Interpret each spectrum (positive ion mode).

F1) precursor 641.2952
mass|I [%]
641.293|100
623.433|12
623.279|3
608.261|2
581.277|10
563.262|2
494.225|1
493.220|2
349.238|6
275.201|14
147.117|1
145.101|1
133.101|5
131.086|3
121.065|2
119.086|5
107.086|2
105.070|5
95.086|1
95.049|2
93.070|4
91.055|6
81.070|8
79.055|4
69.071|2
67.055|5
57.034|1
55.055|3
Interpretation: Mass differences fit C2H4O2 to 581.277. Low-mass fragments fit 147.117 C11H15+, 145.101 C11H13+, 133.101 C10H13+, 131.086 C10H11+, 121.065 C8H9O+, 119.086 C9H11+, 107.086 C8H11+, 105.070 C8H9+, 95.086 C7H11+, 95.049 C6H7O+, 93.070 C7H9+, 91.055 C7H7+, 81.070 C6H9+, 79.055 C6H7+. Retention 598 s.

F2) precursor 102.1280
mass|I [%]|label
102.128|100|C6H16N+ (precursor)
85.029|4|
74.097|14|C4H12N+ (loss of C2H4)
74.061|2|
72.081|2|C4H10N+ (loss of C2H6)
61.049|1|
61.040|1|
60.045|10|
58.066|5|C3H8N+ (loss of C3H8)
57.034|1|
Interpretation: [M+H]+ of C6H15N, probably Triethylamine, CCN(CC)CC. Class: Organonitrogen compounds. Retention 600 s.
Possible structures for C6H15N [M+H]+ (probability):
Triethylamine, CCN(CC)CC: 81%
other: 19%

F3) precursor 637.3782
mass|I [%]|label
637.378|100|C31H57O13+ (precursor)
475.315|4|
457.316|13|C25H45O7+
439.301|4|
427.278|7|
313.273|61|
239.236|7|C16H31O+
201.077|4|C9H13O5+
145.050|6|C6H9O4+
127.039|21|C6H7O3+
99.044|4|C5H7O2+
97.029|30|C5H5O2+
95.086|12|C7H11+
91.039|18|C3H7O3+
85.102|6|C6H13+
85.029|37|C4H5O2+
83.086|6|C6H11+
81.070|6|C6H9+
81.034|5|C5H5O+
79.055|4|C6H7+
73.029|7|C3H5O2+
71.086|8|C5H11+
71.050|4|C4H7O+
69.034|6|C4H5O+
67.055|7|C5H7+
61.029|31|C2H5O2+
57.071|13|C4H9+
57.034|13|C3H5O+
Interpretation: Ion formula C31H57O13+; adduct and structure open. Retention 602 s.

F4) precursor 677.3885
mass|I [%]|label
677.387|29|C37H57O11+ (precursor)
659.377|16|
516.340|17|
515.337|100|C31H47O6+
339.217|10|C19H31O5+
321.206|38|C19H29O4+
265.180|13|C16H25O3+
247.169|13|
229.159|7|C16H21O+
219.175|9|C15H23O+
163.112|8|C11H15O+
159.117|9|C12H15+
149.096|8|C10H13O+
145.101|10|C11H13+
133.101|8|C10H13+
131.085|10|C10H11+
119.086|8|C9H11+
107.086|15|C8H11+
105.070|10|C8H9+
95.086|10|C7H11+
93.070|23|C7H9+
91.055|14|C7H7+
83.050|9|C5H7O+
81.070|23|C6H9+
81.034|11|C5H5O+
79.055|17|C6H7+
67.055|20|C5H7+
55.055|9|C4H7+
Interpretation: Best ion formula, uncertain: C37H57O11+. Retention 604 s.

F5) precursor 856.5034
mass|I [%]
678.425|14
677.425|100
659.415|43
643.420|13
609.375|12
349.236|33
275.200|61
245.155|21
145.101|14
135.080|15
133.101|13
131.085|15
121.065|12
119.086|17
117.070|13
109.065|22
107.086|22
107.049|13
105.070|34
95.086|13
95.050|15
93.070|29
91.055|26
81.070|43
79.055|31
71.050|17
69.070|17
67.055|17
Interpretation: Low-mass fragments fit 145.101 C11H13+, 135.080 C9H11O+, 133.101 C10H13+, 131.085 C10H11+, 121.065 C8H9O+, 119.086 C9H11+, 117.070 C9H9+, 109.065 C7H9O+, 107.086 C8H11+, 107.049 C7H7O+, 105.070 C8H9+, 95.086 C7H11+, 95.050 C6H7O+, 93.070 C7H9+, 91.055 C7H7+, 81.070 C6H9+, 79.055 C6H7+, 69.070 C5H9+. Retention 606 s.

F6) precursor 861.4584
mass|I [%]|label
861.461|100|C44H70NaO15+ (precursor)
682.388|2|
627.965|1|
606.295|2|
605.291|16|
579.276|3|C28H44NaO11+
533.270|5|
515.299|2|C28H44NaO7+
499.251|2|C23H40NaO10+
469.293|5|C27H42NaO5+
429.175|2|C20H29O10+
427.251|2|
357.154|11|C17H25O8+
321.209|2|
315.193|2|C18H28NaO3+
315.107|2|C14H19O8+
185.043|2|C6H10NaO5+
129.055|1|C6H9O3+
108.955|1|
107.086|1|C8H11+
97.029|1|C5H5O2+
93.071|5|C7H9+
91.055|2|C7H7+
85.029|2|C4H5O2+
81.071|5|C6H9+
79.055|2|C6H7+
73.029|1|C3H5O2+
67.055|2|C5H7+
Interpretation: Best ion formula, uncertain: C44H70NaO15+. Retention 607 s.

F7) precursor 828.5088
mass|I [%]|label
828.513|26|C43H74NO14+ (precursor)
632.418|12|C36H58NO8+
631.421|90|C37H59O8+
613.408|100|
595.399|32|
367.248|15|C21H35O5+
349.237|15|C21H33O4+
339.215|32|
321.206|12|C19H29O4+
275.200|40|C18H27O2+
247.169|22|C16H23O2+
149.096|15|C10H13O+
137.096|11|C9H13O+
131.086|14|C10H11+
123.081|12|C8H11O+
121.101|18|C9H13+
119.086|15|C9H11+
109.101|13|C8H13+
109.065|39|C7H9O+
105.070|18|C8H9+
95.086|25|C7H11+
95.049|11|C6H7O+
93.070|21|C7H9+
91.055|26|C7H7+
81.070|75|C6H9+
79.055|37|C6H7+
69.071|22|C5H9+
67.055|24|C5H7+
Interpretation: Best ion formula, uncertain: C43H74NO14+. Another ion of the same compound would help confirm this. Retention 609 s.

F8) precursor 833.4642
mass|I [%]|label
833.464|100|C43H70NaO14+ (precursor)
765.196|4|
680.500|3|
671.457|7|
627.259|3|
619.574|3|
617.432|4|
523.250|6|C25H40NaO10+
498.858|3|
398.260|3|C29H34O+•
358.940|3|
347.219|3|C19H32NaO4+
208.214|2|
167.020|3|C4H7O7+
150.968|2|
139.171|3|
123.081|3|C8H11O+
121.101|3|C9H13+
119.085|4|C9H11+
107.086|3|C8H11+
93.070|12|C7H9+
91.055|5|C7H7+
83.050|3|C5H7O+
81.070|16|C6H9+
81.034|3|C5H5O+
79.055|6|C6H7+
71.050|3|C4H7O+
67.055|12|C5H7+
Interpretation: Best ion formula, uncertain: C43H70NaO14+. Retention 611 s.

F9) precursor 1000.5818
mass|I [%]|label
803.490|10|
785.484|13|
660.454|7|
659.450|39|
642.443|17|
641.440|100|C39H61O7+
624.434|7|
623.430|33|C39H59O6+
367.247|6|
349.237|33|C21H33O4+
293.211|11|C18H29O3+
275.200|70|C18H27O2+
257.190|9|C18H25O+
163.111|7|C11H15O+
147.117|8|C11H15+
145.101|8|C11H13+
133.101|6|C10H13+
131.085|9|C10H11+
121.102|6|C9H13+
119.086|10|C9H11+
109.065|8|C7H9O+
107.086|10|C8H11+
105.070|13|C8H9+
95.086|11|C7H11+
93.070|12|C7H9+
91.055|15|C7H7+
81.070|26|C6H9+
79.055|14|C6H7+
Interpretation: Best ion formula, uncertain: C51H86NO18+. Retention 611 s.

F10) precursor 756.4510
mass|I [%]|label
756.452|9|C39H66NO13+ (precursor)
577.374|27|C33H53O8+
559.362|48|C33H51O7+
545.347|42|C32H49O7+
528.339|11|
527.336|100|
321.205|9|
281.174|21|C16H25O4+
275.199|9|
247.169|17|C16H23O2+
147.117|10|C11H15+
133.101|10|C10H13+
129.070|8|C10H9+
119.086|16|C9H11+
117.070|8|C9H9+
109.065|35|C7H9O+
107.086|13|C8H11+
105.070|18|C8H9+
95.086|12|C7H11+
95.049|11|C6H7O+
93.070|26|C7H9+
91.055|36|C7H7+
83.086|12|C6H11+
81.070|52|C6H9+
79.055|29|C6H7+
71.050|16|C4H7O+
67.055|21|C5H7+
55.055|13|C4H7+
Interpretation: Best ion formula, uncertain: C39H66NO13+. Retention 613 s.

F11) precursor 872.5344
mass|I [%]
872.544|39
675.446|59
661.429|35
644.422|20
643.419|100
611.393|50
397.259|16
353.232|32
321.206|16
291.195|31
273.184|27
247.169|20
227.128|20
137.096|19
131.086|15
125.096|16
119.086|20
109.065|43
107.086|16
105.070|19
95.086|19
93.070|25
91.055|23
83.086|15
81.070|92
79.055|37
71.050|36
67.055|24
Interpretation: Low-mass fragments fit 137.096 C9H13O+, 131.086 C10H11+, 125.096 C8H13O+, 119.086 C9H11+, 109.065 C7H9O+, 107.086 C8H11+, 105.070 C8H9+, 95.086 C7H11+, 93.070 C7H9+, 91.055 C7H7+, 83.086 C6H11+, 81.070 C6H9+, 79.055 C6H7+. Retention 615 s.

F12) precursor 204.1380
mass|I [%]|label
204.138|100|C13H18NO+ (precursor)
190.118|1|
189.115|12|C12H15NO+•
188.107|6|C12H14NO+ (loss of CH4)
174.092|2|C11H12NO+ (loss of C2H6)
163.111|1|C11H15O+ (loss of C2H3N)
149.023|10|
138.055|1|
131.974|1|
126.055|1|
121.028|1|
113.964|2|
87.044|2|
57.071|3|C4H9+
Interpretation: Best ion formula, uncertain: C13H18NO+. Retention 615 s.

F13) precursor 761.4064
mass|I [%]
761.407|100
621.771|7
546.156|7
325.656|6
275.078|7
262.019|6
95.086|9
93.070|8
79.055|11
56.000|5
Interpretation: Best ion formula, uncertain: C39H62NaO13+. This scan alone may not settle the call. Retention 617 s.

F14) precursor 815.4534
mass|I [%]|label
815.453|100|C43H68NaO13+ (precursor)
533.273|7|C27H42NaO9+
523.252|12|C25H40NaO10+
244.893|1|
97.029|1|C5H5O2+
91.055|2|C7H7+
85.028|1|C4H5O2+
81.112|1|
81.071|1|C6H9+
81.034|2|C5H5O+
79.055|2|C6H7+
69.034|2|C4H5O+
67.055|2|C5H7+
57.034|1|C3H5O+
Interpretation: Best ion formula, uncertain: C43H68NaO13+. Retention 617 s.

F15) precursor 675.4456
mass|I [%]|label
675.451|100|C39H63O9+ (precursor)
657.423|25|
656.427|30|
350.240|7|
349.236|7|
276.203|17|
275.200|14|
137.096|8|C9H13O+
135.081|7|C9H11O+
133.101|8|C10H13+
123.080|8|C8H11O+
121.065|6|C8H9O+
119.086|13|C9H11+
109.065|17|C7H9O+
107.086|13|C8H11+
105.070|23|C8H9+
97.102|6|C7H13+
95.086|20|C7H11+
95.050|6|C6H7O+
93.070|23|C7H9+
91.055|17|C7H7+
83.086|7|C6H11+
81.070|47|C6H9+
79.055|27|C6H7+
71.050|31|C4H7O+
69.070|14|C5H9+
67.055|28|C5H7+
55.055|22|C4H7+
Interpretation: Best ion formula, uncertain: C39H63O9+. Retention 619 s.

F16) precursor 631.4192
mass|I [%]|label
631.418|27|C37H59O8+ (precursor)
614.412|22|
613.409|100|
595.398|42|C37H55O6+ (loss of 2 H2O)
321.206|45|C19H29O4+
275.200|30|C18H27O2+
265.179|11|C16H25O3+
247.169|13|C16H23O2+
163.112|13|C11H15O+
149.096|12|C10H13O+
147.117|12|C11H15+
145.101|16|C11H13+
133.101|14|C10H13+
131.086|15|C10H11+
121.101|13|C9H13+
119.086|17|C9H11+
109.065|13|C7H9O+
107.086|14|C8H11+
105.070|23|C8H9+
95.086|15|C7H11+
93.070|21|C7H9+
91.055|23|C7H7+
83.086|12|C6H11+
81.070|50|C6H9+
79.055|25|C6H7+
69.071|15|C5H9+
67.055|23|C5H7+
55.055|17|C4H7+
Interpretation: Best ion formula, uncertain: C37H59O8+. Retention 619 s.

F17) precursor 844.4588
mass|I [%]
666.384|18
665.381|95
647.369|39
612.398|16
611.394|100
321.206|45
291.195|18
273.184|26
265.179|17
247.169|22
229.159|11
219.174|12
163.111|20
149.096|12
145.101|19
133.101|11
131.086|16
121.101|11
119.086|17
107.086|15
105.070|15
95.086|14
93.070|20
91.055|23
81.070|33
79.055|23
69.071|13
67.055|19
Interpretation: Low-mass fragments fit 163.111 C11H15O+, 145.101 C11H13+, 133.101 C10H13+, 131.086 C10H11+, 121.101 C9H13+, 119.086 C9H11+, 107.086 C8H11+, 105.070 C8H9+, 95.086 C7H11+, 93.070 C7H9+, 91.055 C7H7+, 81.070 C6H9+, 79.055 C6H7+, 69.071 C5H9+. Retention 619 s.

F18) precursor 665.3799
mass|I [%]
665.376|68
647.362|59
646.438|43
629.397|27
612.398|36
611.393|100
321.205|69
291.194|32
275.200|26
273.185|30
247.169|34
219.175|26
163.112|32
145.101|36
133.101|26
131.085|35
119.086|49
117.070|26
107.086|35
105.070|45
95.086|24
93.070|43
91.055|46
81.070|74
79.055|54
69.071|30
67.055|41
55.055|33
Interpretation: Low-mass fragments fit 163.112 C11H15O+, 145.101 C11H13+, 133.101 C10H13+, 131.085 C10H11+, 119.086 C9H11+, 117.070 C9H9+, 107.086 C8H11+, 105.070 C8H9+, 93.070 C7H9+, 91.055 C7H7+, 81.070 C6H9+, 79.055 C6H7+, 67.055 C5H7+. Retention 621 s.

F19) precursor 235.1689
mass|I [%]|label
235.169|100|C15H23O2+ (precursor)
217.195|1|
180.111|1|
179.107|11|C11H15O2+ (*c1cc(C=O)cc(C(C)(C)C)c1O)
123.044|1|
69.071|1|
57.071|23|C4H9+ (*C(C)(C)C)
Interpretation: [M+H]+ of C15H22O2, probably 3,5-Ditert-butyl-4-hydroxybenzaldehyde, CC(C)(C)c1cc(C=O)cc(C(C)(C)C)c1O. Retention 621 s.
Possible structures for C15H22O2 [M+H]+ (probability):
3,5-Ditert-butyl-4-hydroxybenzaldehyde, CC(C)(C)c1cc(C=O)cc(C(C)(C)C)c1O: 81%
3,5-Di-tert-butylsalicylaldehyde, CC(C)(C)c1cc(C=O)c(O)c(C(C)(C)C)c1: 6%
other: 13%

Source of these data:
Sample: run type: pooled QC
Study: MetaboLights MTBLS1550 - GNPS Metabolomics analysis identifies metabolites associated with systemic acquired resistance in Arabidopsis
